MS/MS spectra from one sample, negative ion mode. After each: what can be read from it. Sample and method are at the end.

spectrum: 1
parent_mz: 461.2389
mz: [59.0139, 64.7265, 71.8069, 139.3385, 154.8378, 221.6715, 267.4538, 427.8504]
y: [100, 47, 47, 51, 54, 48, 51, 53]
Tentative composition C22H37O10-. A better scan would help confirm this. Some main peaks are unassigned, so the spectrum may be mixed. Retention 20.6 min. Collision energy 30.

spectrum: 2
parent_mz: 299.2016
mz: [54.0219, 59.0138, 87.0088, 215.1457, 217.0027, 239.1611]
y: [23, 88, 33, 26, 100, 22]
Composition C20H27O2-; not identified further. A better scan would help confirm this. The spectrum may be mixed. Retention 20.6 min. Collision energy 30.

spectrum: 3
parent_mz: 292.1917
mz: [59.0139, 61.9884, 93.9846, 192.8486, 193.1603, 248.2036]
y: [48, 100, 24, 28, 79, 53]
Composition C17H26NO3-; not identified further. A better scan would help confirm this. Estimated probability 0.94. Retention 20.7 min. Collision energy 30.

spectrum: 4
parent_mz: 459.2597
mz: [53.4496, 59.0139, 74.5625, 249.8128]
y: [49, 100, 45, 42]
Tentative composition C23H39O9-. Another ion of the same compound would help confirm this. Some main peaks are unassigned, so the spectrum may be mixed. The spectrum may be mixed. Retention 20.7 min. Collision energy 30.

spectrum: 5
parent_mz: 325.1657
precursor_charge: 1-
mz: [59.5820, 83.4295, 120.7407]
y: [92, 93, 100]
Tentative composition C17H25O6-. A better scan would help confirm this. Some main peaks are unassigned, so the spectrum may be mixed. The spectrum may be mixed. Retention 20.7 min. Collision energy 30.

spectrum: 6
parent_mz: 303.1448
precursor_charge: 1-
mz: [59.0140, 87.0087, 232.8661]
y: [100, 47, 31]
Tentative composition C14H23O7-. Estimated probability 0.85. The spectrum may be mixed. Retention 20.7 min. Collision energy 30.

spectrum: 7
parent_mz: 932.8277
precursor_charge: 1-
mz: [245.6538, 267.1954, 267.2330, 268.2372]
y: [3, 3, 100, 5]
Tentative composition C58H110NO7-. A better scan would help confirm this. Estimated probability 0.71. Retention 20.7 min. Collision energy 30.

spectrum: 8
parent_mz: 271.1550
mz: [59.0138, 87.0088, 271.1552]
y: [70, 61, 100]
Tentative composition C14H23O5-. Estimated probability 0.62. The spectrum may be mixed. Retention 20.7 min. Collision energy 30.

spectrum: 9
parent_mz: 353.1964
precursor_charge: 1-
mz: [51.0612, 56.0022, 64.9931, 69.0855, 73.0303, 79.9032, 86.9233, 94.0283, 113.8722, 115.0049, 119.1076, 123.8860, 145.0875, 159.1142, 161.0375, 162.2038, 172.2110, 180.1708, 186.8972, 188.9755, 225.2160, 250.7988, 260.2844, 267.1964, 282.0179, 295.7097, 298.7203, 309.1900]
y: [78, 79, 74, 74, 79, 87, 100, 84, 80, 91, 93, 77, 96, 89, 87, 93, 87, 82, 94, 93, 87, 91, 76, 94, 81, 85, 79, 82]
Neutral losses: C3H2O3 to 267.1964. Composition C19H29O6-; not identified further. A better scan would help confirm this. Some main peaks are unassigned, so the spectrum may be mixed. The spectrum may be mixed. Retention 20.7 min. Collision energy 30.

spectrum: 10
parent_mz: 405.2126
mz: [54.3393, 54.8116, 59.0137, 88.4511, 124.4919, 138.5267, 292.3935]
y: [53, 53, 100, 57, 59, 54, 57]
Composition C19H33O9-; not identified further. Another ion of the same compound would help confirm this. Some main peaks are unassigned, so the spectrum may be mixed. The spectrum may be mixed. Retention 20.7 min. Collision energy 30.

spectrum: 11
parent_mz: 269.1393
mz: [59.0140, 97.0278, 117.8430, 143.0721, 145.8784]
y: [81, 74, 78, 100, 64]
Composition C14H21O5-; not identified further. The spectrum may be mixed. Retention 20.7 min. Collision energy 30.

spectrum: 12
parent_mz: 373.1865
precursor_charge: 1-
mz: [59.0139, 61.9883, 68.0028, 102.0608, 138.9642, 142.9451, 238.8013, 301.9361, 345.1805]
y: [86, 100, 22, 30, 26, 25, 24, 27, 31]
Tentative composition C18H29O8-. A better scan would help confirm this. Some main peaks are unassigned, so the spectrum may be mixed. The spectrum may be mixed. Retention 20.7 min. Collision energy 30.

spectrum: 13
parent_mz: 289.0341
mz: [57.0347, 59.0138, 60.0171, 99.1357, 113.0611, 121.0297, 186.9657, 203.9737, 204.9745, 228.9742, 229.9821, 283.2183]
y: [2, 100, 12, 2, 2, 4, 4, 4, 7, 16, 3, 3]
No confident formula. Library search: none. The spectrum may be mixed. Retention 20.7 min. Collision energy 30.

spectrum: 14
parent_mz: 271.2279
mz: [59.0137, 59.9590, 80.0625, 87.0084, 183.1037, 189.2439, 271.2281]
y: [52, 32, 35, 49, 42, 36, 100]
Tentative composition C16H31O3-. Estimated probability 0.55. The spectrum may be mixed. Retention 20.7 min. Collision energy 30.

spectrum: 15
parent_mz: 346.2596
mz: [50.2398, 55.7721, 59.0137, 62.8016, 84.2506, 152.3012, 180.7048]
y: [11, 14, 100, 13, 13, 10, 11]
Composition C18H36NO5-; not identified further. A better scan would help confirm this. Estimated probability 0.96. Retention 20.7 min. Collision energy 30.

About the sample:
Organism or sample type: Caenorhabditis elegans
Mass spectrometer: Thermo Orbitrap ID-X Tribrid
Time: day 1 adult
Genotype: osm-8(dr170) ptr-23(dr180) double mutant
Medium: NGM plates with OP50, 51 mM NaCl
Material: whole worms (day 1 adults)
Method: negative mode lipidomics, C18
Sample: sample source: C.Elegans tissue
Data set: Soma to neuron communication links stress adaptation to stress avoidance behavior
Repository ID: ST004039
